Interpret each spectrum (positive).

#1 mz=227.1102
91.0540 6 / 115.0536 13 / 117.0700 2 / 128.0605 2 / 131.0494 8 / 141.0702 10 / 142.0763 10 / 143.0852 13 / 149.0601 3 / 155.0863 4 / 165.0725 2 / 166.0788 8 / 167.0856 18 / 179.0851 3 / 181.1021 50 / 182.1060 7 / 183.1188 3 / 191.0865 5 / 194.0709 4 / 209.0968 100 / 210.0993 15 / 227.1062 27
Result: Probably not a sample metabolite as such: calcium adduct ion, CaC14H19+. Elutes at 18.0 min.

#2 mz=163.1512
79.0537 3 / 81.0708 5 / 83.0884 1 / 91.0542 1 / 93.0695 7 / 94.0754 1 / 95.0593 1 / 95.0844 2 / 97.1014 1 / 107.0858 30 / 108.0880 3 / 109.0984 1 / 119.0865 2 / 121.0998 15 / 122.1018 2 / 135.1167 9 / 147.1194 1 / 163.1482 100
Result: Unknown. Elutes at 17.9 min.

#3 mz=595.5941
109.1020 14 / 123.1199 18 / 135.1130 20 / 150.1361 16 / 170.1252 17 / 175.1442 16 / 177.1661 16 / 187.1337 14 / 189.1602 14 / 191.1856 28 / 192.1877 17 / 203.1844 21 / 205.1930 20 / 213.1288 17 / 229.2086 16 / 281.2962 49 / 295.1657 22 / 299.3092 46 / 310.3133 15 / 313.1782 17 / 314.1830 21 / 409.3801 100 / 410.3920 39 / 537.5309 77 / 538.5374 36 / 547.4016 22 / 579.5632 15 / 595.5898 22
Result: Candidate ion formulas, none certain: C41H75N2+ (score 0.12, explains 48%). Small ions: 109.1020 C8H13+. Elutes at 18.4 min.

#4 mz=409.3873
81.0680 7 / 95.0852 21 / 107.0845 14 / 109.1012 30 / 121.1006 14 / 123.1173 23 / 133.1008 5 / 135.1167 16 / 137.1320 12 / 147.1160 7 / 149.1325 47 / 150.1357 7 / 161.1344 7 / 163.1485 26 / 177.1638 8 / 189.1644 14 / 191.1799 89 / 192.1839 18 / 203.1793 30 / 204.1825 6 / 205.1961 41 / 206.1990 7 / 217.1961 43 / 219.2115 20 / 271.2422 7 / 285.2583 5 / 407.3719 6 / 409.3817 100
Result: Tentative composition C30H49+. This scan alone may not settle the call. Elutes at 18.9 min.

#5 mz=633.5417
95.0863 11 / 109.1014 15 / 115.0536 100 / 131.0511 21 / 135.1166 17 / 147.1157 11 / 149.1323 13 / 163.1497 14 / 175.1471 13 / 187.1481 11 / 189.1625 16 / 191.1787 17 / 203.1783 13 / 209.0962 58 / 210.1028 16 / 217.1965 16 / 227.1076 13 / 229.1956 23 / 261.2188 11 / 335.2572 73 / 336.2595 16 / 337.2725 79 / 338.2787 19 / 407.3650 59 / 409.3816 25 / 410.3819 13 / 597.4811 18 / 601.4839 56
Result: Tentative composition C40H73O5+. Elutes at 18.0 min.

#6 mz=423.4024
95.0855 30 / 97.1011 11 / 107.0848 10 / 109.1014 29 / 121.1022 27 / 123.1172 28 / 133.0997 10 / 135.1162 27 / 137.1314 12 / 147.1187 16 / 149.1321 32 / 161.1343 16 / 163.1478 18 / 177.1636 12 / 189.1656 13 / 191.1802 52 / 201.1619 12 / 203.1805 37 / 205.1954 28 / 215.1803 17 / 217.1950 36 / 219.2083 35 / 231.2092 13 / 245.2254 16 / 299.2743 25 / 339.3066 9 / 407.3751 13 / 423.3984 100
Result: Tentative composition C31H51+. This scan alone may not settle the call. Elutes at 18.9 min.

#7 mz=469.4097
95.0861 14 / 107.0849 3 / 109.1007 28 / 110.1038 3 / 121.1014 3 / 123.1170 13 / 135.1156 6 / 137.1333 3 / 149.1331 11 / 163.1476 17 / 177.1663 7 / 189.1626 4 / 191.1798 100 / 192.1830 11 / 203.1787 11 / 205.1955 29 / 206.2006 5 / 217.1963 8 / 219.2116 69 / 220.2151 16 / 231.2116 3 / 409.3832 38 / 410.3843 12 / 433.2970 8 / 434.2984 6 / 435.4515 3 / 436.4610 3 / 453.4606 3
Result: The ion is C32H53O2+. Class: Prenol lipids. This scan alone may not settle the call. Elutes at 18.5 min.
Structure candidates for C32H52O2 [M+H]+, most likely first: beta-amyrin acetate, CC(=O)OC1CCC2(C)C(CCC3(C)C2CC=C2C4CC(C)(C)CCC4(C)CCC23C)C1(C)C (6%); CC(=O)OC1CCC2(C)C(CCC3(C)C2CC=C2C4C(C)C(C)CCC4(C)CCC23C)C1(C)C (5%); other (89%)

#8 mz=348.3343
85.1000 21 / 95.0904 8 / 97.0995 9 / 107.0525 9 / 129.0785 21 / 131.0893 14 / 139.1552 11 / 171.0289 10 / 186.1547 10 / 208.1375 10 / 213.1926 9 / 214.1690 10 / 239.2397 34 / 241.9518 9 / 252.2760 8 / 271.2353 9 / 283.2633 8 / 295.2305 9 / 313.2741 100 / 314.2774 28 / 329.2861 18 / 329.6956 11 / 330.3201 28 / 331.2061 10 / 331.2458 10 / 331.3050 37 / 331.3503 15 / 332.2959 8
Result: Neutral losses: NH3 to 331.3050. Small ions: 97.0995 C7H13+, 85.1000 C6H13+. Elutes at 17.9 min.

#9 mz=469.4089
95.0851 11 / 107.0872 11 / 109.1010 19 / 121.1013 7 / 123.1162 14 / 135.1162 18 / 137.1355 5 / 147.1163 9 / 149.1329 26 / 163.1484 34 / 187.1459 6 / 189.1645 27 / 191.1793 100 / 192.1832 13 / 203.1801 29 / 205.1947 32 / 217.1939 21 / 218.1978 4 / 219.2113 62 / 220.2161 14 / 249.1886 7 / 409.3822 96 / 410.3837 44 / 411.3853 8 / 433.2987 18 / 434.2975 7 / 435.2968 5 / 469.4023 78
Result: The ion is C32H53O2+. Class: Prenol lipids. This scan alone may not settle the call. Elutes at 18.9 min.
Structure candidates for C32H52O2 [M+H]+, most likely first: beta-amyrin acetate, CC(=O)OC1CCC2(C)C(CCC3(C)C2CC=C2C4CC(C)(C)CCC4(C)CCC23C)C1(C)C (6%); CC(=O)OC1CCC2(C)C(CCC3(C)C2CC=C2C4C(C)C(C)CCC4(C)CCC23C)C1(C)C (5%); other (89%)

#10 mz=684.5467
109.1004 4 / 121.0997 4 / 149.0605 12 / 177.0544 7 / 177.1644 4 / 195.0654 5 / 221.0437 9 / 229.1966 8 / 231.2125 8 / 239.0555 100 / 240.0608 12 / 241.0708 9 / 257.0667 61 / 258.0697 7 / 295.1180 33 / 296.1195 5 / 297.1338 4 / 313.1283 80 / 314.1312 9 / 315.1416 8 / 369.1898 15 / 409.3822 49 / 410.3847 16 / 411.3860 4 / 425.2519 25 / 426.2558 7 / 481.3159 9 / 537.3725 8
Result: Tentative composition C39H74NO8+. Elutes at 18.5 min.

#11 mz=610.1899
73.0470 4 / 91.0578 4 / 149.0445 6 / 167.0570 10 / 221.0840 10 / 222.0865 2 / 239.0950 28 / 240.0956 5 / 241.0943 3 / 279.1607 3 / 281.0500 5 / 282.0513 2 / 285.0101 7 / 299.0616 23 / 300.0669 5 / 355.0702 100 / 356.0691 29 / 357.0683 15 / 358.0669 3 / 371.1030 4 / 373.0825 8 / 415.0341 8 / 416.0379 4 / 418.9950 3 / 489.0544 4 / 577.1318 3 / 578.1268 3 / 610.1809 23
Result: Likely siloxane background ion. Elutes at 18.9 min.

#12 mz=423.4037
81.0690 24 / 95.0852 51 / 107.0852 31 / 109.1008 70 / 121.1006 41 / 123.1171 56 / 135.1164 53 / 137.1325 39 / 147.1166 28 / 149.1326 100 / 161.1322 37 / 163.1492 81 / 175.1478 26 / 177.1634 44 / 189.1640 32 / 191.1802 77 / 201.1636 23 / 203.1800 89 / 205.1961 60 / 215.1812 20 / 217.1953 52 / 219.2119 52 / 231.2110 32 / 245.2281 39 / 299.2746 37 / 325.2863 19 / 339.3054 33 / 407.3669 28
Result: Tentative composition C31H51+. Elutes at 18.2 min.

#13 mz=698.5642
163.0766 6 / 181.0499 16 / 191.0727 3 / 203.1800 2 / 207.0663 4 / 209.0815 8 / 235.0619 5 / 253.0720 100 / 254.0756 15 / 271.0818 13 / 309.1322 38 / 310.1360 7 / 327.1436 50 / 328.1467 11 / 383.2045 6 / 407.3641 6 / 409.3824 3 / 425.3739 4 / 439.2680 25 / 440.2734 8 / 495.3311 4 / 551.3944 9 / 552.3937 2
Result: Tentative composition C40H76NO8+. This scan alone may not settle the call. Elutes at 18.9 min.

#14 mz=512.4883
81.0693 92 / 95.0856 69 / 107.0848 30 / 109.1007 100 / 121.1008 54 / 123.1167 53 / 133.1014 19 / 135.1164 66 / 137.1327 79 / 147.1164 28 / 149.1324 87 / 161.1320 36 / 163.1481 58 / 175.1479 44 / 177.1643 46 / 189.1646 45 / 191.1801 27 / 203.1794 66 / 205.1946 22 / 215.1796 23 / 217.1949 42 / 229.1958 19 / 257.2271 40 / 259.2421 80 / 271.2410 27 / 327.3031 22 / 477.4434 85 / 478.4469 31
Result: C35H62NO+; most likely C35H58O as [M+NH4]+. No structure assigned. This scan alone may not settle the call. Elutes at 17.9 min.

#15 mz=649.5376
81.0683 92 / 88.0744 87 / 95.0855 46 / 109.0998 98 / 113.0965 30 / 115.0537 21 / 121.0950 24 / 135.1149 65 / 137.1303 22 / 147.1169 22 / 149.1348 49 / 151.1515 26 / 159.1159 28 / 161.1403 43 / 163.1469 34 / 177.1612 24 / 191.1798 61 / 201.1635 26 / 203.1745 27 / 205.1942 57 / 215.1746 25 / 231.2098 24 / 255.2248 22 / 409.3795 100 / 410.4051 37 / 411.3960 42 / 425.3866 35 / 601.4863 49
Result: Small ions: 161.1403 C6H17N4O+, 121.0950 C4H13N2O2+, 88.0744 C4H10NO+. Elutes at 18.3 min.

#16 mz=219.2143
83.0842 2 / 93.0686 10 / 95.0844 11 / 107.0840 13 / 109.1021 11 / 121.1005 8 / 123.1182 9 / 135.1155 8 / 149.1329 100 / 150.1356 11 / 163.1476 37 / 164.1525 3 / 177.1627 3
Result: Small ions: 123.1182 C9H15+. Elutes at 17.9 min.

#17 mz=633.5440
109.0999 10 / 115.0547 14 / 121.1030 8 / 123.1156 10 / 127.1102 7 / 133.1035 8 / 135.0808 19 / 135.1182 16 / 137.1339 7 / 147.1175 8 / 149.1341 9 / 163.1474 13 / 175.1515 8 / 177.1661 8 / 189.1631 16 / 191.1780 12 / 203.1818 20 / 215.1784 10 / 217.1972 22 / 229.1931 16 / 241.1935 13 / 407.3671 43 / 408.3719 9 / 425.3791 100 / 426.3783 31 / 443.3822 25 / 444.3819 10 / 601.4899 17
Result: Tentative composition C40H73O5+. Some main peaks are unassigned, so the spectrum may be mixed. Elutes at 18.5 min.

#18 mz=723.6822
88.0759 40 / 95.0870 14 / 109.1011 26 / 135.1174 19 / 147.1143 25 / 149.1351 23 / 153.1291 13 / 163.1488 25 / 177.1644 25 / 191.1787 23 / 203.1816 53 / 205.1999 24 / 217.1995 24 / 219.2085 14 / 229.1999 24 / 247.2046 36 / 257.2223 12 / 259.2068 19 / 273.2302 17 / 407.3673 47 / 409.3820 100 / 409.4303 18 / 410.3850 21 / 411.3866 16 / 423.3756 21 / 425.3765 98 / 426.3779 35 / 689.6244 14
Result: Small ions: 163.1488 C12H19+, 135.1174 C10H15+, 95.0870 C7H11+, 88.0759 C4H10NO+. Elutes at 18.8 min.

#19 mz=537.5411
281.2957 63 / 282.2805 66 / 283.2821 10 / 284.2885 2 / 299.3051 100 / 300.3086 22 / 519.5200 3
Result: [M+H]+ of C34H68N2O2; a weak lead is N-[2-(hexadecanoylamino)ethyl]hexadecanamide, CCCCCCCCCCCCCCCC(=O)NCCNC(=O)CCCCCCCCCCCCCCC or something close to it. Class: Fatty Acyls. Elutes at 18.4 min.
Structure candidates for C34H68N2O2 [M+H]+, most likely first: N-[2-(hexadecanoylamino)ethyl]hexadecanamide, CCCCCCCCCCCCCCCC(=O)NCCNC(=O)CCCCCCCCCCCCCCC (66%); other (34%)

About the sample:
Organism: Euphorbia abdelkuri
Mass spectrometer: Maxis II q-TOF
Preparation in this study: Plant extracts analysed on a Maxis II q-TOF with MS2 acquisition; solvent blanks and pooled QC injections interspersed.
Project: Various plant parts
Accession: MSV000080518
